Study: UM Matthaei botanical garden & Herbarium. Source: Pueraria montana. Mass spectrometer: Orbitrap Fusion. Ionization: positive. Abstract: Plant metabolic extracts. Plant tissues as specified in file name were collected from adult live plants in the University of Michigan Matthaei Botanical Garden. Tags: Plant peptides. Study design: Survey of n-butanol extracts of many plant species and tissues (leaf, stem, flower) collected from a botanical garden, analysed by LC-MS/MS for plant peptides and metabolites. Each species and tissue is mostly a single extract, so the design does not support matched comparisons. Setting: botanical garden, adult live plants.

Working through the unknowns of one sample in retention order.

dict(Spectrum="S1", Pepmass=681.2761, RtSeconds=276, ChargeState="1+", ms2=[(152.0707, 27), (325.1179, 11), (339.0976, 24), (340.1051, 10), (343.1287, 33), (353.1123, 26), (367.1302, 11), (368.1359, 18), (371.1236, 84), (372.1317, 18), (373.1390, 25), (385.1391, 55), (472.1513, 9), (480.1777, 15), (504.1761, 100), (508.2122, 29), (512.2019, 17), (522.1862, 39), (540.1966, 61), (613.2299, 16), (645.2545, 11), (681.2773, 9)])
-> Ion C34H41N4O11+, likely [M+H]+ of C34H40N4O11; structure open. (p = 0.79).
Peak formulas, by exact mass: 152.0707 C8H10NO2+ | 325.1179 C18H17N2O4+ | 339.0976 C18H15N2O5+ | 340.1051 C18H16N2O5+• | 343.1287 C18H19N2O5+ | 353.1123 C19H17N2O5+ | 367.1302 C20H19N2O5+ | 368.1359 C20H20N2O5+• | 371.1236 C19H19N2O6+ | 372.1317 C19H20N2O6+• | 373.1390 C19H21N2O6+ | 385.1391 C20H21N2O6+ | 472.1513 C26H22N3O6+ | 480.1777 C25H26N3O7+ | 504.1761 C27H26N3O7+ (loss of C7H15NO4) | 508.2122 C32H30NO5+ (loss of C2H11N3O6) | 512.2019 C26H30N3O8+ (loss of C8H11NO3) | 522.1862 C27H28N3O8+ (loss of C7H13NO3) | 540.1966 C27H30N3O9+ (loss of C7H11NO2) | 613.2299 C33H33N4O8+ (loss of CH8O3) | 645.2545 C34H37N4O9+ (loss of 2 H2O) | 681.2773 C34H41N4O11+ precursor

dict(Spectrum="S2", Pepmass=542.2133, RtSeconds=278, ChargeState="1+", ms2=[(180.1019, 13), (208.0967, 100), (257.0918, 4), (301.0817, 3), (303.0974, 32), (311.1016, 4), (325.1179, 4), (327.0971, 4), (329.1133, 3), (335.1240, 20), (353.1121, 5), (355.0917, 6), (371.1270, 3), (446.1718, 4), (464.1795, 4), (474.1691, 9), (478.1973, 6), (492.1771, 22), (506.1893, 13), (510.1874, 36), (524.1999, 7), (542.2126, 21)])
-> Ion C27H32N3O9+, likely [M+H]+ of C27H31N3O9; structure open. A better scan would help confirm this. (p = 0.71).
Peak formulas, by exact mass: 180.1019 C10H14NO2+ | 208.0967 C11H14NO3+ | 257.0918 C14H13N2O3+ | 303.0974 C15H15N2O5+ | 311.1016 C17H15N2O4+ | 335.1240 C16H19N2O6+ | 353.1121 C19H17N2O5+ (loss of C8H15NO4) | 355.0917 C18H15N2O6+ (loss of C9H17NO3) | 478.1973 C26H28N3O6+ (loss of CH2O2 + H2O) | 492.1771 C26H26N3O7+ (loss of CH6O2) | 510.1874 C26H28N3O8+ (loss of CH4O) | 542.2126 C27H32N3O9+ precursor

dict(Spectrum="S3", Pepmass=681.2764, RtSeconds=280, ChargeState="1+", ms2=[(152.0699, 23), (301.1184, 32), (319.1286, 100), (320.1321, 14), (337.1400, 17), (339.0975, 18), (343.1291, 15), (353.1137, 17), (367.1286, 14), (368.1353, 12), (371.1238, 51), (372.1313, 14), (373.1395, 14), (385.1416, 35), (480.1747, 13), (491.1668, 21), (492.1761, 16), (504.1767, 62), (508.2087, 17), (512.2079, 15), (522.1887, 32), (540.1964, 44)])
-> Ion C34H41N4O11+, likely [M+H]+ of C34H40N4O11; structure open. (p = 0.76).
Peak formulas, by exact mass: 152.0699 C8H10NO2+ | 301.1184 C16H17N2O4+ | 319.1286 C16H19N2O5+ | 337.1400 C16H21N2O6+ | 339.0975 C18H15N2O5+ | 343.1291 C18H19N2O5+ | 353.1137 C19H17N2O5+ | 367.1286 C20H19N2O5+ | 368.1353 C17H22NO8+ | 371.1238 C19H19N2O6+ | 372.1313 C19H20N2O6+• | 373.1395 C19H21N2O6+ | 385.1416 C23H19N3O3+• | 491.1668 C23H27N2O10+ (loss of C11H14N2O) | 492.1761 C26H26N3O7+ (loss of C8H15NO4) | 504.1767 C27H26N3O7+ (loss of C7H15NO4) | 508.2087 C27H30N3O7+ (loss of C7H11NO4) | 512.2079 C31H30NO6+ (loss of C3H11N3O5) | 540.1964 C27H30N3O9+ (loss of C7H11NO2)

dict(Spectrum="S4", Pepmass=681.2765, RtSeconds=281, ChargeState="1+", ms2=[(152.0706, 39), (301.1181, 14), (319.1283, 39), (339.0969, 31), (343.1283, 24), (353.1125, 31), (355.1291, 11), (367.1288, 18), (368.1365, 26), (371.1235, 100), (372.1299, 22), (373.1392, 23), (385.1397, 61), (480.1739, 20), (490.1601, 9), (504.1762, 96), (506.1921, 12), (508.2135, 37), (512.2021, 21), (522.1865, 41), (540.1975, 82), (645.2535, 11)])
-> Ion C34H41N4O11+, likely [M+H]+ of C34H40N4O11; structure open. (p = 0.79).
Peak formulas, by exact mass: 152.0706 C8H10NO2+ | 301.1181 C16H17N2O4+ | 319.1283 C16H19N2O5+ | 339.0969 C18H15N2O5+ | 343.1283 C18H19N2O5+ | 353.1125 C19H17N2O5+ | 355.1291 C19H19N2O5+ | 367.1288 C20H19N2O5+ | 368.1365 C20H20N2O5+• | 371.1235 C19H19N2O6+ | 372.1299 C16H22NO9+ | 373.1392 C19H21N2O6+ | 385.1397 C20H21N2O6+ | 480.1739 C22H28N2O10+• | 490.1601 C26H24N3O7+ (loss of C8H17NO4) | 504.1762 C27H26N3O7+ (loss of C7H15NO4) | 506.1921 C27H28N3O7+ (loss of C7H13NO4) | 508.2135 C32H30NO5+ (loss of C2H11N3O6) | 512.2021 C26H30N3O8+ (loss of C8H11NO3) | 522.1865 C27H28N3O8+ (loss of C7H13NO3) | 540.1975 C27H30N3O9+ (loss of C7H11NO2) | 645.2535 C34H37N4O9+ (loss of 2 H2O)

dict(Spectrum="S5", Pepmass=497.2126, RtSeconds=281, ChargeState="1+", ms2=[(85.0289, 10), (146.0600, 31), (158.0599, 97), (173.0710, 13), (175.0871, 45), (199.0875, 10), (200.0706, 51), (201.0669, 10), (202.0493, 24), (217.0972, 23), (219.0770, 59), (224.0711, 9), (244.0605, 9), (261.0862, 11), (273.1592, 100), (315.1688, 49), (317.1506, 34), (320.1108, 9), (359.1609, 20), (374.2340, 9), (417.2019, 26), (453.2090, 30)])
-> Mass differences fit C6H12O6 to 317.1506. Ranked ion formulas (unconfirmed): C23H33N2O10+ 0.57. Under C23H33N2O10+: fragments: 417.2019 C22H29N2O6+, 359.1609 C19H23N2O5+, 317.1506 C17H21N2O4+, 273.1592 C16H21N2O2+, 261.0862 C13H13N2O4+, 244.0605 C13H10NO4+, 224.0711 C14H10NO2+, 219.0770 C11H11N2O3+, 217.0972 C12H13N2O2+, 202.0493 C11H8NO3+, 201.0669 C11H9N2O2+, 200.0706 C12H10NO2+, 199.0875 C12H11N2O+, 175.0871 C10H11N2O+, 173.0710 C10H9N2O+, 158.0599 C10H8NO+, 146.0600 C9H8NO+, 85.0289 C4H5O2+.

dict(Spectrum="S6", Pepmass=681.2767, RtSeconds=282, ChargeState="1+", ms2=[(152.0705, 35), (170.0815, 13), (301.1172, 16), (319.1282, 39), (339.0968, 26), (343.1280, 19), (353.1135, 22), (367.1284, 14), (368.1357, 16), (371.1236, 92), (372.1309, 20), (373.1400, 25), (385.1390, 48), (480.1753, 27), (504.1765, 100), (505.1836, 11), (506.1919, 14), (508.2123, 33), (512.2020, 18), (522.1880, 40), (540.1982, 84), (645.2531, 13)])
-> Ion C34H41N4O11+, likely [M+H]+ of C34H40N4O11; structure open. (p = 0.79).
Peak formulas, by exact mass: 152.0705 C8H10NO2+ | 170.0815 C8H12NO3+ | 301.1172 C16H17N2O4+ | 319.1282 C16H19N2O5+ | 339.0968 C18H15N2O5+ | 343.1280 C18H19N2O5+ | 353.1135 C19H17N2O5+ | 367.1284 C20H19N2O5+ | 368.1357 C17H22NO8+ | 371.1236 C19H19N2O6+ | 372.1309 C19H20N2O6+• | 373.1400 C19H21N2O6+ | 385.1390 C20H21N2O6+ | 480.1753 C25H26N3O7+ | 504.1765 C27H26N3O7+ (loss of C7H15NO4) | 506.1919 C27H28N3O7+ (loss of C7H13NO4) | 508.2123 C32H30NO5+ (loss of C2H11N3O6) | 512.2020 C26H30N3O8+ (loss of C8H11NO3) | 522.1880 C27H28N3O8+ (loss of C7H13NO3) | 540.1982 C27H30N3O9+ (loss of C7H11NO2) | 645.2531 C34H37N4O9+ (loss of 2 H2O)

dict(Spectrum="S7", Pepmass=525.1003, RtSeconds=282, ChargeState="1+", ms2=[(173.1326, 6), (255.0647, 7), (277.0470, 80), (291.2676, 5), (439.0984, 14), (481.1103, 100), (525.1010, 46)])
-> Likely Malonyldaidzin, O=C(O)CC(=O)OCC1OC(Oc2ccc3c(=O)c(-c4ccc(O)cc4)coc3c2)C(O)C(O)C1O or a close isomer (C24H22O12, [M+Na]+). (p = 0.80).
Ranked candidates for C24H22O12 [M+Na]+: Malonyldaidzin, O=C(O)CC(=O)OCC1OC(Oc2ccc3c(=O)c(-c4ccc(O)cc4)coc3c2)C(O)C(O)C1O 0.42 | O=C(O)CC(=O)OCC1OC(Oc2cc(O)c3c(=O)c(-c4ccccc4)coc3c2)C(O)C(O)C1O 0.07 | something else 0.51
Peak formulas, by exact mass: 173.1326 C13H17+ | 255.0647 C15H11O4+ | 277.0470 C15H10NaO4+ | 439.0984 C21H20NaO9+ (loss of C3H2O3) | 481.1103 C23H22NaO10+ (loss of CO2) | 525.1010 C24H22NaO12+ precursor

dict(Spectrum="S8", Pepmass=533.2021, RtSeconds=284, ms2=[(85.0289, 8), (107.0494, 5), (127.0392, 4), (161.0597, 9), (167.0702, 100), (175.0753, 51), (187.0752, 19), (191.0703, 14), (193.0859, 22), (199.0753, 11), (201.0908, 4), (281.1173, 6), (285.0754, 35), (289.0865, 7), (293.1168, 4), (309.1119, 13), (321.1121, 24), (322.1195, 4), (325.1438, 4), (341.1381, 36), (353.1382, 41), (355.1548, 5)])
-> Tentatively COc1cc(C2Oc3c(OC)cc(C=CCO)cc3C2COC2OC(CO)C(O)C(O)C2O)cc(OC)c1O or a related isomer (C27H34O12, [M+H-H2O]+). Class: 2-arylbenzofuran flavonoids. (p = 0.52).
Peak formulas, by exact mass: 85.0289 C4H5O2+ | 107.0494 C7H7O+ | 161.0597 C10H9O2+ | 167.0702 C9H11O3+ | 175.0753 C11H11O2+ | 187.0752 C12H11O2+ | 191.0703 C11H11O3+ | 193.0859 C11H13O3+ | 199.0753 C13H11O2+ | 281.1173 C18H17O3+ | 285.0754 C16H13O5+ | 289.0865 C19H13O3+ | 309.1119 C19H17O4+ | 321.1121 C20H17O4+ | 341.1381 C20H21O5+ (loss of C7H12O6) | 353.1382 C21H21O5+ (loss of C6H12O6) | 355.1548 C21H23O5+ (loss of C6H10O6)

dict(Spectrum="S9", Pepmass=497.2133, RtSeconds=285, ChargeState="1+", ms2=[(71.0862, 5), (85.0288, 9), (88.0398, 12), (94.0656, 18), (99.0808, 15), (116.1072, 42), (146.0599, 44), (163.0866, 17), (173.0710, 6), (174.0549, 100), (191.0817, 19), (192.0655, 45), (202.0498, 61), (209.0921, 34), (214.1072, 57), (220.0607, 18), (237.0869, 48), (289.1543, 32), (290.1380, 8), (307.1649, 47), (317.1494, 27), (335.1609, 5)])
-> Mass differences fit C6H12O6 to 317.1494. Ranked ion formulas (unconfirmed): C23H33N2O10+ 0.51. Under C23H33N2O10+: assigned ions: 335.1609 C17H23N2O5+, 317.1494 C17H21N2O4+, 307.1649 C16H23N2O4+, 290.1380 C16H20NO4+, 289.1543 C16H21N2O3+, 237.0869 C11H13N2O4+, 220.0607 C11H10NO4+, 214.1072 C10H16NO4+, 209.0921 C10H13N2O3+, 202.0498 C11H8NO3+, 192.0655 C10H10NO3+, 191.0817 C10H11N2O2+, 174.0549 C10H8NO2+, 173.0710 C10H9N2O+, 163.0866 C9H11N2O+, 146.0599 C9H8NO+, 116.1072 C6H14NO+, 99.0808 C6H11O+, 94.0656 C6H8N+, 88.0398 C3H6NO2+, 85.0288 C4H5O2+, 71.0862 C5H11+.

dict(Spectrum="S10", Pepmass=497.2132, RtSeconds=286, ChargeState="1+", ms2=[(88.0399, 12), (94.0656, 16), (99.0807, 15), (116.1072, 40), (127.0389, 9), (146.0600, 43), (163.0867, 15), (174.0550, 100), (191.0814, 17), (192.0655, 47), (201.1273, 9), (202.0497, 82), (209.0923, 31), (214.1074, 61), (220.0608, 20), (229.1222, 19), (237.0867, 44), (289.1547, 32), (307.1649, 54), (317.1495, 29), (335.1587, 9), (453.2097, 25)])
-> Mass differences fit C6H12O6 to 317.1495. Ranked ion formulas (unconfirmed): C23H33N2O10+ 0.61. Under C23H33N2O10+: fragments: 335.1587 C17H23N2O5+, 317.1495 C17H21N2O4+, 307.1649 C16H23N2O4+, 289.1547 C16H21N2O3+, 237.0867 C11H13N2O4+, 229.1222 C15H17O2+, 220.0608 C11H10NO4+, 214.1074 C10H16NO4+, 209.0923 C10H13N2O3+, 202.0497 C11H8NO3+, 201.1273 C14H17O+, 192.0655 C10H10NO3+, 191.0814 C10H11N2O2+, 174.0550 C10H8NO2+, 163.0867 C9H11N2O+, 146.0600 C9H8NO+, 127.0389 C6H7O3+, 116.1072 C6H14NO+, 99.0807 C6H11O+, 94.0656 C6H8N+, 88.0399 C3H6NO2+.

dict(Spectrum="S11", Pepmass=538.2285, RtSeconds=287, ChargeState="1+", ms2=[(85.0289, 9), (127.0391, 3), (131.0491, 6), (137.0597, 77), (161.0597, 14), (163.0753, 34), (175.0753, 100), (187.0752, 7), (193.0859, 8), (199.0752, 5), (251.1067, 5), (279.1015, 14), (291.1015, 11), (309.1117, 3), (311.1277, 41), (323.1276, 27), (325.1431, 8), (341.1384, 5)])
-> Tentatively COc1cc(C2Oc3c(OC)cc(C=CCO)cc3C2COC2OC(CO)C(O)C(O)C2O)ccc1O or a related isomer (C26H32O11, [M+NH4]+). Class: 2-arylbenzofuran flavonoids. (p = 0.52).
Ranked candidates for C26H32O11 [M+NH4]+: Dehydrodiconiferyl alcohol 4-O-beta-D-glucopyranoside, COc1cc(C2Oc3c(OC)cc(C=CCO)cc3C2CO)ccc1OC1OC(CO)C(O)C(O)C1O 0.30 | COc1cc(C2Oc3c(OC)cc(C=CCO)cc3C2COC2OC(CO)C(O)C(O)C2O)ccc1O 0.05 | COc1cc(C2Oc3c(OC)cc(C=CCOC4OC(CO)C(O)C(O)C4O)cc3C2CO)ccc1O 0.05 | something else 0.60
Peak formulas, by exact mass: 85.0289 C4H5O2+ | 131.0491 C9H7O+ | 137.0597 C8H9O2+ | 161.0597 C10H9O2+ | 163.0753 C10H11O2+ | 175.0753 C11H11O2+ | 187.0752 C12H11O2+ | 193.0859 C11H13O3+ | 199.0752 C13H11O2+ | 251.1067 C17H15O2+ | 279.1015 C18H15O3+ | 291.1015 C19H15O3+ | 311.1277 C19H19O4+ | 325.1431 C20H21O4+ | 341.1384 C20H21O5+ (loss of C6H15NO6)

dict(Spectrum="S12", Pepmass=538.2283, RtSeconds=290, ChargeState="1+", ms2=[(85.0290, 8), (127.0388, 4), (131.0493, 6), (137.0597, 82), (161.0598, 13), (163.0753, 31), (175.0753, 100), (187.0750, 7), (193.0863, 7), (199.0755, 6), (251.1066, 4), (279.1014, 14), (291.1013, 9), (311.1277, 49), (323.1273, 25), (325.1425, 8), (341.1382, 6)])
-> Tentatively COc1cc(C2Oc3c(OC)cc(C=CCO)cc3C2COC2OC(CO)C(O)C(O)C2O)ccc1O or a related isomer (C26H32O11, [M+NH4]+). Class: 2-arylbenzofuran flavonoids. (p = 0.52).
Ranked candidates for C26H32O11 [M+NH4]+: Dehydrodiconiferyl alcohol 4-O-beta-D-glucopyranoside, COc1cc(C2Oc3c(OC)cc(C=CCO)cc3C2CO)ccc1OC1OC(CO)C(O)C(O)C1O 0.30 | COc1cc(C2Oc3c(OC)cc(C=CCO)cc3C2COC2OC(CO)C(O)C(O)C2O)ccc1O 0.05 | COc1cc(C2Oc3c(OC)cc(C=CCOC4OC(CO)C(O)C(O)C4O)cc3C2CO)ccc1O 0.05 | something else 0.60
Peak formulas, by exact mass: 85.0290 C4H5O2+ | 127.0388 C6H7O3+ | 131.0493 C9H7O+ | 137.0597 C8H9O2+ | 161.0598 C10H9O2+ | 163.0753 C10H11O2+ | 175.0753 C11H11O2+ | 187.0750 C12H11O2+ | 193.0863 C11H13O3+ | 199.0755 C13H11O2+ | 279.1014 C18H15O3+ | 291.1013 C19H15O3+ | 311.1277 C19H19O4+ | 325.1425 C20H21O4+ | 341.1382 C20H21O5+ (loss of C6H15NO6)

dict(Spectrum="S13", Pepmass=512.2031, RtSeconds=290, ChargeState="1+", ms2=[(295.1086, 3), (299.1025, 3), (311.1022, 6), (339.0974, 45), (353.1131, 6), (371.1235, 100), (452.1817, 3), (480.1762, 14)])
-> Mass differences fit CH4O to 480.1762. Ranked ion formulas (unconfirmed): C26H30N3O8+ 0.25.

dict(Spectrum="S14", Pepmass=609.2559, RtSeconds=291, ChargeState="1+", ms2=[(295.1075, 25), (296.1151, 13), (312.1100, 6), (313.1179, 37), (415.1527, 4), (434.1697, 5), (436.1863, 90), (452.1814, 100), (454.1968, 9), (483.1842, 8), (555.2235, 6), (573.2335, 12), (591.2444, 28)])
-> Mass differences fit H2O to 591.2444, 2 H2O to 573.2335. Ranked ion formulas (unconfirmed): C34H38N2NaO7+ 0.29.

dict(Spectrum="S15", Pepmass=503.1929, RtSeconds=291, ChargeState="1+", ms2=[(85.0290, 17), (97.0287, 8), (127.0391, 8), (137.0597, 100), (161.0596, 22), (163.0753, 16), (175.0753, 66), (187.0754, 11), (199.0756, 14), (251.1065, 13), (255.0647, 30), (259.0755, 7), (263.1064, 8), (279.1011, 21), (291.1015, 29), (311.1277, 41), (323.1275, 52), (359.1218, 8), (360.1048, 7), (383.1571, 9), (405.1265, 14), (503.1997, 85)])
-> Low-mass fragments fit 127.0391 C6H7O3+, 97.0287 C5H5O2+, 85.0290 C4H5O2+. Ranked ion formulas (unconfirmed): C26H31O10+ 0.22. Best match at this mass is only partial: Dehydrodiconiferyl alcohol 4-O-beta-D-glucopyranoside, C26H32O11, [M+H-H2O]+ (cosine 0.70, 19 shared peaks). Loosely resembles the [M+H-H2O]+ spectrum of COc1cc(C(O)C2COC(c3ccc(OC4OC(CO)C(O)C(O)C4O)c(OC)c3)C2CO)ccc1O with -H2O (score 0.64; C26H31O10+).
